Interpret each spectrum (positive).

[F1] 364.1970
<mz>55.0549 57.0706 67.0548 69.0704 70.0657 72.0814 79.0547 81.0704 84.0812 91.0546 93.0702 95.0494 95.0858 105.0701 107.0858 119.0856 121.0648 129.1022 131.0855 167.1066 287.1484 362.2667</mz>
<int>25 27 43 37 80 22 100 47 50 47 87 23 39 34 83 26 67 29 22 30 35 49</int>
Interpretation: Tentative composition C16H30NO8+. RT 163 s.
Annotated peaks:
  55.0549 C4H7+
  57.0706 C4H9+
  67.0548 C5H7+
  69.0704 C5H9+
  79.0547 C6H7+
  81.0704 C6H9+
  91.0546 C7H7+
  93.0702 C7H9+
  95.0494 C6H7O+
  95.0858 C7H11+
  105.0701 C8H9+
  107.0858 C8H11+
  119.0856 C9H11+
  121.0648 C8H9O+
  131.0855 C10H11+
  167.1066 C10H15O2+
  287.1484 C14H23O6+ loss of C2H7NO2

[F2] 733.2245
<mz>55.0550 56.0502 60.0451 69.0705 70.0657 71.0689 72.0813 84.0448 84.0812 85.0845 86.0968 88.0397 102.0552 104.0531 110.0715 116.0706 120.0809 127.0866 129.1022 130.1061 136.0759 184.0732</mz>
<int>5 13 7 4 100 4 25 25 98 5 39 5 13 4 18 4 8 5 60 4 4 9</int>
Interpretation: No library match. Tentative formulas, best first: C37H37N2O14+ (87% of fragment height). Small ions: 120.0809 C8H10N+, 102.0552 C4H8NO2+, 86.0968 C5H12N+, 84.0812 C5H10N+, 84.0448 C4H6NO+, 72.0813 C4H10N+, 70.0657 C4H8N+, 60.0451 C2H6NO+, 56.0502 C3H6N+, 55.0550 C4H7+. RT 373 s.

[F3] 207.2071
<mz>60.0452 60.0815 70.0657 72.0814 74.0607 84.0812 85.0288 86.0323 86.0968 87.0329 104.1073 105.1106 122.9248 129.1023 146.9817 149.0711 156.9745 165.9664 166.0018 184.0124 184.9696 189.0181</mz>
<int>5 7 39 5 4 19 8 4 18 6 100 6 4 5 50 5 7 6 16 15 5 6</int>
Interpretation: Tentative composition C10H27N2O2+. The call may need more than this one scan. RT 19 s.
Annotated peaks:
  60.0452 C2H6NO+
  60.0815 C3H10N+
  70.0657 C4H8N+
  72.0814 C4H10N+
  74.0607 C3H8NO+
  84.0812 C5H10N+
  86.0968 C5H12N+
  104.1073 C5H14NO+

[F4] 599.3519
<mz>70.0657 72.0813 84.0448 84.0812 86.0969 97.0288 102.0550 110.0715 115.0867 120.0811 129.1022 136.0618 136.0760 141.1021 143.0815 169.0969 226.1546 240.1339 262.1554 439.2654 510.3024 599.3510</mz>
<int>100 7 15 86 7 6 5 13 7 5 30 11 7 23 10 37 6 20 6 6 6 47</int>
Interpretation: Tentative composition C26H47N8O8+. RT 34 s.
Possible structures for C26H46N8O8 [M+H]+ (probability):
  CC(N)C(=O)NC(C)C(=O)NC(C)C(=O)N1CCCC1C(=O)NC(C)C(=O)NC(CCCCN)C(=O)NC(C)C(=O)O (16%)
  none of these (84%)
Annotated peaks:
  70.0657 C4H8N+
  72.0813 C4H10N+
  84.0448 C4H6NO+
  84.0812 C5H10N+
  86.0969 C5H12N+
  97.0288 C5H5O2+
  102.0550 C4H8NO2+
  110.0715 C5H8N3+
  115.0867 C5H11N2O+
  120.0811 C8H10N+
  129.1022 C6H13N2O+
  136.0618 C5H6N5+
  136.0760 C8H10NO+
  141.1021 C7H13N2O+
  143.0815 C6H11N2O2+
  169.0969 C8H13N2O2+
  226.1546 C11H20N3O2+
  240.1339 C11H18N3O3+
  262.1554 C14H20N3O2+
  510.3024 C23H40N7O6+ loss of C3H7NO2
  599.3510 C26H47N8O8+ precursor

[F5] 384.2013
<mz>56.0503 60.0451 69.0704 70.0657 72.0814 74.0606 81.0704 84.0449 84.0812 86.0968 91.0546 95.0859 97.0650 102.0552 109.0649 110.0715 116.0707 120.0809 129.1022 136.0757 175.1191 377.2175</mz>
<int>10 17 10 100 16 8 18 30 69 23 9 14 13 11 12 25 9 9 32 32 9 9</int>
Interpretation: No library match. No confident formula. Small ions: 120.0809 C8H10N+, 116.0707 C5H10NO2+, 110.0715 C5H8N3+, 102.0552 C4H8NO2+, 95.0859 C7H11+, 91.0546 C7H7+, 86.0968 C5H12N+, 84.0812 C5H10N+, 84.0449 C4H6NO+, 81.0704 C6H9+, 74.0606 C3H8NO+, 72.0814 C4H10N+, 70.0657 C4H8N+, 69.0704 C5H9+, 60.0451 C2H6NO+, 56.0503 C3H6N+. RT 90 s.

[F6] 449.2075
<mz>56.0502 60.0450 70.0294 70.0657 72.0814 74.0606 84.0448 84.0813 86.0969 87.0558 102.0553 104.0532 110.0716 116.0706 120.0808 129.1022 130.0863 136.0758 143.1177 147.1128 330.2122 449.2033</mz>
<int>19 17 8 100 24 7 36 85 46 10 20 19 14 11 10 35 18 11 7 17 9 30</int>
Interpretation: Likely formula C18H32N4O7S ([M+H]+, ion C18H33N4O7S+). RT 57 s.
Possible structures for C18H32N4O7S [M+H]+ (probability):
  CSCCC(NC(C)=O)C(=O)NC(CCC(=O)O)C(=O)NC(CCCCN)C(=O)O (in silico) (21%)
  none of these (79%)
Annotated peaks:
  56.0502 C3H6N+
  60.0450 C2H6NO+
  70.0294 C3H4NO+
  70.0657 C4H8N+
  72.0814 C4H10N+
  74.0606 C3H8NO+
  84.0448 C4H6NO+
  84.0813 C5H10N+
  86.0969 C5H12N+
  87.0558 C3H7N2O+
  102.0553 C4H8NO2+
  104.0532 C4H10NS+
  110.0716 C5H8N3+
  116.0706 C5H10NO2+
  120.0808 C8H10N+
  129.1022 C6H13N2O+
  130.0863 C6H12NO2+
  136.0758 C8H10NO+
  143.1177 C7H15N2O+
  147.1128 C6H15N2O2+
  330.2122 C17H32NO3S+
  449.2033 C18H33N4O7S+ precursor

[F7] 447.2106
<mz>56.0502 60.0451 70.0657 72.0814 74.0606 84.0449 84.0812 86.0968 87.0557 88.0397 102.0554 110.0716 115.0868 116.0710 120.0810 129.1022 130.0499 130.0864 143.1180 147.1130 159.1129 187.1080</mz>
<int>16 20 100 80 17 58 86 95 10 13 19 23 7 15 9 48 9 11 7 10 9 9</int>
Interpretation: Tentative composition C18H31N4O9+. RT 76 s.
Annotated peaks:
  56.0502 C3H6N+
  60.0451 C2H6NO+
  70.0657 C4H8N+
  72.0814 C4H10N+
  74.0606 C3H8NO+
  84.0449 C4H6NO+
  84.0812 C5H10N+
  86.0968 C5H12N+
  87.0557 C3H7N2O+
  88.0397 C3H6NO2+
  102.0554 C4H8NO2+
  110.0716 C5H8N3+
  115.0868 C5H11N2O+
  116.0710 C5H10NO2+
  120.0810 C8H10N+
  129.1022 C6H13N2O+
  130.0499 C5H8NO3+
  130.0864 C6H12NO2+
  143.1180 C7H15N2O+
  147.1130 C6H15N2O2+
  159.1129 C7H15N2O2+
  187.1080 C8H15N2O3+

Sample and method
Species: Mus musculus
Acquired on: Q Exactive Plus
Material: large intestine tissue
Intestine segment position: B
Health: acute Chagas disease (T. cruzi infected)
Treatment: vehicle
Time: 10 days of treatment
Title: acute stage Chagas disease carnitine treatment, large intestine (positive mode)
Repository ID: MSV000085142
